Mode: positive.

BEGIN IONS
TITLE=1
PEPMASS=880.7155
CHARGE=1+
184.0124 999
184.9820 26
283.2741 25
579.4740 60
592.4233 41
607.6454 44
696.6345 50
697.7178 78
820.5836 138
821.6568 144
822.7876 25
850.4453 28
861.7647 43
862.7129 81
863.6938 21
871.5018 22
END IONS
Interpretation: Ion formula C52H99NO7P+; adduct and structure open. Class: Glycerophospholipids. A better scan would help confirm this. (p = 0.98). Retention 24.3 min.
Peak formulas, by exact mass: 579.4740 = C32H68O6P+

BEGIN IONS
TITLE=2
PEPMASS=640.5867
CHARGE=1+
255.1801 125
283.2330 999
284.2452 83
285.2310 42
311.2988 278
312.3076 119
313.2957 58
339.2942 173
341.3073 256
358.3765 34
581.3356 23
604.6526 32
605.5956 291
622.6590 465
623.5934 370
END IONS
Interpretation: Best ion formula, uncertain: C39H78NO5+. Some main peaks are unassigned, so the spectrum may be mixed. Retention 24.3 min.

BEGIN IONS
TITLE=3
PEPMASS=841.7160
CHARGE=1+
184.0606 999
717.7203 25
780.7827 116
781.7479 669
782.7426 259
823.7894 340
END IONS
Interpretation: Best ion formula, uncertain: C49H98N2O6P+. A better scan would help confirm this. Retention 24.3 min.

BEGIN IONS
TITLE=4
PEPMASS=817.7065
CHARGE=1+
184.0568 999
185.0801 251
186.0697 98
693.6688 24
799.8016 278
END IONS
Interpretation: Best ion formula, uncertain: C47H96N2O6P+. The selected precursor is its M+2 isotope peak. Retention 24.4 min.

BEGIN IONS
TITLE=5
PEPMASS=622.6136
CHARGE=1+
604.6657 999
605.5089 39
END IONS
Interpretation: Best ion formula, uncertain: C40H80NO3+. This ion alone may not settle the call. Some main peaks are unassigned, so the spectrum may be mixed. Retention 24.5 min.

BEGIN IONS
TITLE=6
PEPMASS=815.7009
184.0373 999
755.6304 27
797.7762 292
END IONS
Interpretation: Probably SM 42:1;O2, C47H95N2O6P, as [M+H]+. A better scan would help confirm this. (p = 0.76). Retention 24.6 min.
Peak formulas, by exact mass: 184.0373 = C4H11NO5P+

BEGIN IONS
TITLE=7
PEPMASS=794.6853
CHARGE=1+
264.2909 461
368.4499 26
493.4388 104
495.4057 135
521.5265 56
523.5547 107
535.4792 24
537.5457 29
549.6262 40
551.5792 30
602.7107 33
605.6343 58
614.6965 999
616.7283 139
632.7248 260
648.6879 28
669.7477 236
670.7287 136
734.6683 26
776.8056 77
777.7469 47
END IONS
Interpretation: Ion formula C48H92NO7+; adduct and structure open. A better scan would help confirm this. Retention 24.6 min.

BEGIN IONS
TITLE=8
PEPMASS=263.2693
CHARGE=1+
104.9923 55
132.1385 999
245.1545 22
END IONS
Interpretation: Best ion formula, uncertain: C14H35N2O2+. (p = 0.74). Retention 24.7 min.
Peak formulas, by exact mass: 132.1385 = C7H18NO+

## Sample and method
Instrument: LTQ Velos ETD
Sample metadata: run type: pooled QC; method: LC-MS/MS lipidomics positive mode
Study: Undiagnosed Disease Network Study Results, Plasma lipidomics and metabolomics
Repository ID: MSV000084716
